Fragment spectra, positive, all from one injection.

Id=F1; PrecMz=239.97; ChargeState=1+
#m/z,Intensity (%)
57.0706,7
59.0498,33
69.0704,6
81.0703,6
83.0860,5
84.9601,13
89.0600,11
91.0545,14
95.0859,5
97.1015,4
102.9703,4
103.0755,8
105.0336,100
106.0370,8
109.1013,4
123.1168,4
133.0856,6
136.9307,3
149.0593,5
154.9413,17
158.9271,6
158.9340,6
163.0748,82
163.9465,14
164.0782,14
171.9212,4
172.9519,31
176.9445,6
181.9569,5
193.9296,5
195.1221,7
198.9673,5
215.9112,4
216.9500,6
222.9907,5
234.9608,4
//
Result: No confident formula. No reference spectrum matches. Observed at 2.5 min.

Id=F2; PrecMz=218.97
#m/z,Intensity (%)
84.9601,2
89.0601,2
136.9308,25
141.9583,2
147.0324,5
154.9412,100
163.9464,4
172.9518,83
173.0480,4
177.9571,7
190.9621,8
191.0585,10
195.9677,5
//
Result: Reads as inorganic or metal-containing ion. Confidence 0.80. Observed at 2.6 min.

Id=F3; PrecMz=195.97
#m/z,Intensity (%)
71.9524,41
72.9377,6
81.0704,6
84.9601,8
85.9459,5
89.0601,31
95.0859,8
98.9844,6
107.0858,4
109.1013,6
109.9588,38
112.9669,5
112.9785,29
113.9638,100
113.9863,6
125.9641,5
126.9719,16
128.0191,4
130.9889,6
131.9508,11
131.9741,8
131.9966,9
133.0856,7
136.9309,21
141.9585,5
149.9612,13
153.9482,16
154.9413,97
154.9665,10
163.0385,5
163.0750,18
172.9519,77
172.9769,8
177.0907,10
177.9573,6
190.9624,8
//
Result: Probably not a sample metabolite as such: iron adduct ion, FeC6H6NO3+. Confidence 0.96. Observed at 2.4 min.

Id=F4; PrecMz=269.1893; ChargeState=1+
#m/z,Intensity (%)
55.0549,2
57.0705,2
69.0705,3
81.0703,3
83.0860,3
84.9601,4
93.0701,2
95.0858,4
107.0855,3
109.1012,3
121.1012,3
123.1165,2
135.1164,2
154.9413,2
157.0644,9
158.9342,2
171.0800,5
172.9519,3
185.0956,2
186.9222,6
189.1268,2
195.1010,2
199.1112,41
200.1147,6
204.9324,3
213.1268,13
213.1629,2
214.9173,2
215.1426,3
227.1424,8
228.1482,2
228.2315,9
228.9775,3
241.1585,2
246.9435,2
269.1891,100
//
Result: Fragments with one fitting formula: 135.1164 C10H15+, 109.1012 C8H13+, 107.0855 C8H11+, 95.0858 C7H11+. No confident formula. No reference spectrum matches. Observed at 2.5 min.

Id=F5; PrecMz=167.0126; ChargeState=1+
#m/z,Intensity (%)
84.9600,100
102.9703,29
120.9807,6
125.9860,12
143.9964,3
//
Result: Probably not a sample metabolite as such: calcium adduct ion, CaC5H7N2O2+. Confidence 0.89. Observed at 2.4 min.

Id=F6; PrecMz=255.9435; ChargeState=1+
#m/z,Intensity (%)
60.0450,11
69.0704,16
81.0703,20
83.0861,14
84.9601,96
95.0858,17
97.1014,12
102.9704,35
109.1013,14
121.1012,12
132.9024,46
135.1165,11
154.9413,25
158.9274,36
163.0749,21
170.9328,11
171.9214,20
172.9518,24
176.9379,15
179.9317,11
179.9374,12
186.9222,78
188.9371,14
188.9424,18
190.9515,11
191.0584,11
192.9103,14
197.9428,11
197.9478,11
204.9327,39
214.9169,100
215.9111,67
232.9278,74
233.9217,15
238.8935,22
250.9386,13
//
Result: Reads as inorganic or metal-containing ion. Confidence 0.80. Observed at 2.4 min.

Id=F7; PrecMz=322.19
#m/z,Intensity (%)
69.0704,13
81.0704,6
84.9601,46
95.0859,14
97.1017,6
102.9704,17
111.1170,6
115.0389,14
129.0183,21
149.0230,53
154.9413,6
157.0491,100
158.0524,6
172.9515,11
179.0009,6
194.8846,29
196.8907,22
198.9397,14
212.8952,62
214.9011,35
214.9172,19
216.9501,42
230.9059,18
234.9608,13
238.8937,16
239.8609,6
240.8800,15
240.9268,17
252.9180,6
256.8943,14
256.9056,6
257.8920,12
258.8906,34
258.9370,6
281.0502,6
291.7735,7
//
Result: Fragments with one fitting formula: 115.0389 C5H7O3+, 111.1170 C8H15+, 95.0859 C7H11+. No confident formula. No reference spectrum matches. Observed at 2.6 min.

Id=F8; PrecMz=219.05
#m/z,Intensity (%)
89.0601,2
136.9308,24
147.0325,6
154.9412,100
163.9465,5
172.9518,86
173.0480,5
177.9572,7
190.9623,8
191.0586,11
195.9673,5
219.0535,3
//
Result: Reads as inorganic or metal-containing ion. Confidence 0.80. Observed at 2.5 min.

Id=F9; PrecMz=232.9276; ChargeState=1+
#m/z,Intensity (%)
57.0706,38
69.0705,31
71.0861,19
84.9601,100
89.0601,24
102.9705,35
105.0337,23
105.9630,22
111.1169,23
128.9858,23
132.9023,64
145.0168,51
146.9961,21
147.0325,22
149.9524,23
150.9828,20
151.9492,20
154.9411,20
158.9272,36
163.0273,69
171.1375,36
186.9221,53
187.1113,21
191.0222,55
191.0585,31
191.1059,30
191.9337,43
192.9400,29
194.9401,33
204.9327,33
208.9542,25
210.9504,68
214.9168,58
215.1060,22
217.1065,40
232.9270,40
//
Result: No confident formula. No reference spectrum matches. Observed at 2.5 min.

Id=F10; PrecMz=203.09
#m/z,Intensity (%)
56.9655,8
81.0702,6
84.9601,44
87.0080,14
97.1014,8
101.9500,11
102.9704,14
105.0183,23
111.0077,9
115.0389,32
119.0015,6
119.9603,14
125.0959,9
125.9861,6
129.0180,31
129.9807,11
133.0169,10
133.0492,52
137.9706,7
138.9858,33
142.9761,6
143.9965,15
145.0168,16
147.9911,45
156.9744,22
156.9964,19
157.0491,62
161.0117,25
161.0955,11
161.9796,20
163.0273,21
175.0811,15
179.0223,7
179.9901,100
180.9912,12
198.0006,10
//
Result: Fragments with one fitting formula: 157.0491 C7H9O4+, 133.0492 C5H9O4+, 129.0180 C5H5O4+, 125.0959 C8H13O+, 115.0389 C5H7O3+, 105.0183 C3H5O4+, 97.1014 C7H13+, 87.0080 C3H3O3+, 81.0702 C6H9+. No confident formula. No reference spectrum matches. Observed at 2.6 min.

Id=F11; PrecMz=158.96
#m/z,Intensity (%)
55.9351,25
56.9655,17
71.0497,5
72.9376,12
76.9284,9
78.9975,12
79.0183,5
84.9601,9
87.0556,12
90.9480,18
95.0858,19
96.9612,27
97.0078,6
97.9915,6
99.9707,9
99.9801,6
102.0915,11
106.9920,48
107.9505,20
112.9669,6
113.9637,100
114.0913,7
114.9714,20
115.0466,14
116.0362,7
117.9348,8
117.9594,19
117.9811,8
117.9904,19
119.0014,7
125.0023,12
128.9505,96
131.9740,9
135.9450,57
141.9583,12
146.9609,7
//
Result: No confident formula. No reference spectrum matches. Observed at 2.5 min.

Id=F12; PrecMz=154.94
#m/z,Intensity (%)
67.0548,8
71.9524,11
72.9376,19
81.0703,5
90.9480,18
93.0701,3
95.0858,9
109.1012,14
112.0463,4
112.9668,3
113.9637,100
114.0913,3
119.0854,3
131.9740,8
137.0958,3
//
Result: No confident formula. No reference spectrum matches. Observed at 2.5 min.

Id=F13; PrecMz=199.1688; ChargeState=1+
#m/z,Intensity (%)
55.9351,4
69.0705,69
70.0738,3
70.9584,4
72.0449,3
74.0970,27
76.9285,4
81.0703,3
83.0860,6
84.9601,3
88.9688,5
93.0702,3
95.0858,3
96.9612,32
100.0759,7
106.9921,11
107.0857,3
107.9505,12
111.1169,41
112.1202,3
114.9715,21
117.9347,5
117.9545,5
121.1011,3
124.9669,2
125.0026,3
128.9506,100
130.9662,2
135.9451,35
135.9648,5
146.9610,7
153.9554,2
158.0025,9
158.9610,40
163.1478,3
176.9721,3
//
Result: Fragments with one fitting formula: 111.1169 C8H15+. No confident formula. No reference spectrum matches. Observed at 2.5 min.

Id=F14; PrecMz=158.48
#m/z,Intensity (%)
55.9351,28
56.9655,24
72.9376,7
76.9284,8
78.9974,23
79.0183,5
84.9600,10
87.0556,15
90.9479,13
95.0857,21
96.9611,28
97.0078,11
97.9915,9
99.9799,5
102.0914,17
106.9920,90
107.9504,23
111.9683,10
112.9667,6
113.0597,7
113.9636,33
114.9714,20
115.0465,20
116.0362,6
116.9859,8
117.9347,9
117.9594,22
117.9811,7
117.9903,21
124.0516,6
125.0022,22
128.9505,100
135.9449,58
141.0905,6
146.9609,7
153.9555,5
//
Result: No confident formula. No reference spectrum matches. Observed at 2.5 min.

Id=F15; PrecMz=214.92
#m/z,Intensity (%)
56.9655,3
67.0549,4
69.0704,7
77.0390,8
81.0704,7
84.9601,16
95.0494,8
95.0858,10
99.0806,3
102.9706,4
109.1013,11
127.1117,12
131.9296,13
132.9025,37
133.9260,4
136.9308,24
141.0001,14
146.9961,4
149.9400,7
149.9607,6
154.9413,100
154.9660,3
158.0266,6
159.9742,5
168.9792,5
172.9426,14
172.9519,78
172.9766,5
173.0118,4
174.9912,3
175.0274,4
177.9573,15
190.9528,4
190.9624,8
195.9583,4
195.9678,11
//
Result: No confident formula. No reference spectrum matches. Observed at 2.4 min.

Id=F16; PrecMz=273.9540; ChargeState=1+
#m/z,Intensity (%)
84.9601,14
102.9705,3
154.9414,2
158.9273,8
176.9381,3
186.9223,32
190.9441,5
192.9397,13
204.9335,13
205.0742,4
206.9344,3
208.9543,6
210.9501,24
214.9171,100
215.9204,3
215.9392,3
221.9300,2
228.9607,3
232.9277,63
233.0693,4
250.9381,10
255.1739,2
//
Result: Reads as inorganic or metal-containing ion. Confidence 0.80. Observed at 2.5 min.

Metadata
Organism or sample type: Aspergillus wentii
MS platform: Q Exactive
Dataset: FAC-MS A terreus
